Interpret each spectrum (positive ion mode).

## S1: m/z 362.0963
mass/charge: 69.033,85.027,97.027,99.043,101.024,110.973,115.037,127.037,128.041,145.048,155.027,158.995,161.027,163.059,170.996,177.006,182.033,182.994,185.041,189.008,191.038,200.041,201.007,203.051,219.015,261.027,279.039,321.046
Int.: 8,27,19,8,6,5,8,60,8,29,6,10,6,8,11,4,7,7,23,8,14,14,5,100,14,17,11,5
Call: Losses from the precursor: C6H10O5 to 200.041. Fragments with one fitting formula: 115.037 C5H7O3+, 85.027 C4H5O2+. No confident formula. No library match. Elutes at 0.4 min.

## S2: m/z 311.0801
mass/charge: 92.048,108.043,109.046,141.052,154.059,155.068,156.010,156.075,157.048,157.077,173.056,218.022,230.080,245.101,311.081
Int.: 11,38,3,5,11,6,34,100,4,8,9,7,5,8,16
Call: [M+H]+ of C12H14N4O4S, probably Sulfadimethoxine, COc1cc(NS(=O)(=O)c2ccc(N)cc2)nc(OC)n1. Class: Benzene and substituted derivatives. Estimated probability 0.79. Elutes at 4.4 min.
Ranked candidates for C12H14N4O4S [M+H]+: Sulfadimethoxine, COc1cc(NS(=O)(=O)c2ccc(N)cc2)nc(OC)n1 79% | sulphamoprine, COc1cc(OC)nc(NS(=O)(=O)c2ccc(N)cc2)n1 9% | Sulfadoxine, COc1ncnc(NS(=O)(=O)c2ccc(N)cc2)c1OC 5% | none of these 7%
Peaks: m/z 92.048 C6H6N+ (piece *c1ccc(N)cc1) | m/z 108.043 C6H6NO+ | m/z 154.059 C6H8N3O2+ (piece *Nc1cc(OC)nc(OC)n1) | m/z 155.068 C8H11O3+ (C4H4N4OS lost) | m/z 156.010 C6H6NO2S+ (piece *S(=O)(=O)c1ccc(N)cc1) | m/z 156.075 C6H10N3O2+ (piece *Nc1cc(OC)nc(OC)n1) | m/z 218.022 C6H8N3O4S+ (piece *S(=O)(=O)Nc1cc(OC)nc(OC)n1) | m/z 245.101 C12H13N4O2+ (H2O2S lost) | m/z 311.081 C12H15N4O4S+ (precursor)

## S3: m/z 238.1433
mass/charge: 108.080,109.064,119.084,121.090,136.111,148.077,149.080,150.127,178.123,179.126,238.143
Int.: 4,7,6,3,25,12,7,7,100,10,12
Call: The ion is C13H20NO3+. A better scan would help confirm this. Elutes at 5.4 min.

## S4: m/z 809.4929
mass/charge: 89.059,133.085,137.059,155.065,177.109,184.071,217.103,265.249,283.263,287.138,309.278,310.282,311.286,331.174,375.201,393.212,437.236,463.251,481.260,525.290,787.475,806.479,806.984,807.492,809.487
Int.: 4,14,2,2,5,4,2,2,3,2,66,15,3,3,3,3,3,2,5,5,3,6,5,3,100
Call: Fragments with one fitting formula: 133.085 C6H13O3+, 89.059 C4H9O2+. Possible markers: 133.085 (polyethylene glycol unit). No confident formula. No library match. Elutes at 8.1 min.

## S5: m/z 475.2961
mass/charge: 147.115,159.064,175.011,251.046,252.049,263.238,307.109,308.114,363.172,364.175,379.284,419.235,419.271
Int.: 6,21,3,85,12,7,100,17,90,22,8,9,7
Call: Likely formula C28H43O4P ([M+H]+, ion C28H44O4P+). Elutes at 8.2 min.

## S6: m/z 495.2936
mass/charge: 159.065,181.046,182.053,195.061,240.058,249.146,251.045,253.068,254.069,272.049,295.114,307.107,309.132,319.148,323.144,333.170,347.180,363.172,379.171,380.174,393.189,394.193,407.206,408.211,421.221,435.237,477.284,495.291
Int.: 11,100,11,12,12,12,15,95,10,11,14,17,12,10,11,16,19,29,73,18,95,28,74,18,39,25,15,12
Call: Ion formula probably C25H44NaO8+. Another ion of the same compound would help confirm this. Elutes at 8.3 min.

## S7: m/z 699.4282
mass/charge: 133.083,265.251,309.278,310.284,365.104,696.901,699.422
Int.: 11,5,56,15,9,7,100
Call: Formula candidates: C42H56FN4O4+ 0.15. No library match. Elutes at 8.3 min.

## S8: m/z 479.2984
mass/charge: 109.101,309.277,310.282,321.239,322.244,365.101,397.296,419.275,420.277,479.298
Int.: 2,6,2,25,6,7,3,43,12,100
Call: Losses from the precursor: C2H4O2 to 419.275. Fragments with one fitting formula: 109.101 C8H13+. No confident formula. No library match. Elutes at 8.8 min.

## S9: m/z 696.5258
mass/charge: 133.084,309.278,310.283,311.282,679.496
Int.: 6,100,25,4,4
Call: The ion is C36H74NO11+. Elutes at 9.0 min.

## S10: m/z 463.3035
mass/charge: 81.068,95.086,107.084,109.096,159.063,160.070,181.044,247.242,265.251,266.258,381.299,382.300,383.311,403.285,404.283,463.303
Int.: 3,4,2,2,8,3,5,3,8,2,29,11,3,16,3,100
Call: Fragments with one fitting formula: 107.084 C8H11+, 81.068 C6H9+. No confident formula. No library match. Elutes at 9.7 min.

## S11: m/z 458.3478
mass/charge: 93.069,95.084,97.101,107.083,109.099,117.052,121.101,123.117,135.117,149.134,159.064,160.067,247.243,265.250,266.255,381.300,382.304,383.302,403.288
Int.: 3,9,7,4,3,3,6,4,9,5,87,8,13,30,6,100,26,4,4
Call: The ion is C25H48NO6+. Elutes at 9.7 min.

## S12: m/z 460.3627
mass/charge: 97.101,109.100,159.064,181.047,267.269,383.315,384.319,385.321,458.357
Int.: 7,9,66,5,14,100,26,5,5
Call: The ion is C25H50NO6+. Elutes at 10.1 min.

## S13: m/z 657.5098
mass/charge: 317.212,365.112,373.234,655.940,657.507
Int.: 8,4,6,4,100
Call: Ion formula probably C41H69O6+. Elutes at 11.3 min.

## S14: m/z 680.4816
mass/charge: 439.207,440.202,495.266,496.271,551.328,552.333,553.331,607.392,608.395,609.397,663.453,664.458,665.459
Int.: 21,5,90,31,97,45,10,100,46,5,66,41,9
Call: Ion formula probably C42H67NO4P+. Elutes at 11.7 min.

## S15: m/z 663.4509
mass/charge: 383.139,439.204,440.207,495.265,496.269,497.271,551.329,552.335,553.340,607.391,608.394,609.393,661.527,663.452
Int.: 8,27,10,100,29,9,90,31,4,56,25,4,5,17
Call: Ion formula probably C42H64O4P+. Another ion of the same compound would help confirm this. Elutes at 11.7 min.

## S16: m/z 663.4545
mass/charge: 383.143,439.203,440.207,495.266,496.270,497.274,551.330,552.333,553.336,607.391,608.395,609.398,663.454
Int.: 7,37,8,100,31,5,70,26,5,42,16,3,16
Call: The ion is C42H64O4P+. Elutes at 11.8 min.

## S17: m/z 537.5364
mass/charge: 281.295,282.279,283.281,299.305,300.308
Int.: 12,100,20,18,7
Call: Ion formula probably C34H69N2O2+. A better scan would help confirm this. Elutes at 12.0 min.

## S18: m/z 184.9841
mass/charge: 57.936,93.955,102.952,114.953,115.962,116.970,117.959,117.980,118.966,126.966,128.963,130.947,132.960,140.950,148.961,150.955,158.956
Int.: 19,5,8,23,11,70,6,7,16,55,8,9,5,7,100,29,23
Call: Reads as inorganic or metal-containing ion. Estimated probability 0.80. Elutes at 13.2 min.

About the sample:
Source given for the study: food metagenome
MS platform: maXis
Preparation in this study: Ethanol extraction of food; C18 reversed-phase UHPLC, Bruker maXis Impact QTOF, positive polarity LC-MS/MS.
Run details: method: C18 RP-UHPLC, positive mode, maXis Impact; extract: ethanol; material: Hard_candy
Study: GFOP - Food - Plate23 candy complex
Keywords: Global FoodOmics, GFOP, food, candy, complex foods, metabolome
Accession: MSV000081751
